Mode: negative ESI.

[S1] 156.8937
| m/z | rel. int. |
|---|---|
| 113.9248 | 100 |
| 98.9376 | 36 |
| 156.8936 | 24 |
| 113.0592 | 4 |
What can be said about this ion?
Likely inorganic or metal-containing ion. The spectrum may be mixed. Observed at 528 s. Collision energy 21.5.

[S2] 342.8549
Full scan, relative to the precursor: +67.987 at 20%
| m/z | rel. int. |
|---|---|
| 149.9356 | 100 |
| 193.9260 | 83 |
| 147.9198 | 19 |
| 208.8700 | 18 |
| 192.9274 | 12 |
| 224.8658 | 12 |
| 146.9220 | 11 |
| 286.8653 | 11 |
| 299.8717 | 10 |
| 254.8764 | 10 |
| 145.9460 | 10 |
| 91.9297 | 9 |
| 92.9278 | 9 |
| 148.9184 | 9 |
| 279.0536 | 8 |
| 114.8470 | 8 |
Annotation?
Likely inorganic or metal-containing ion. Observed at 528 s. Collision energy 21.5.

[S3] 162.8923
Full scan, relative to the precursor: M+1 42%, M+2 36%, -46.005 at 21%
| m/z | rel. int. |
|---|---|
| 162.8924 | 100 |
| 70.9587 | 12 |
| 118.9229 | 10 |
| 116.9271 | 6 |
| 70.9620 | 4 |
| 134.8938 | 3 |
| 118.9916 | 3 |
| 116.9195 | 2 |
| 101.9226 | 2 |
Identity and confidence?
Likely inorganic or metal-containing ion. Observed at 528 s. Collision energy 21.5.

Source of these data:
Source: Solanum lycopersicum
Mass spectrometer: Thermo Q Exactive Plus Orbitrap
Material: roots
Extract: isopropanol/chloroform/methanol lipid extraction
Method: C30 reversed phase, negative mode
Strain: Moneymaker
Treatment: control (no waterlogging)
This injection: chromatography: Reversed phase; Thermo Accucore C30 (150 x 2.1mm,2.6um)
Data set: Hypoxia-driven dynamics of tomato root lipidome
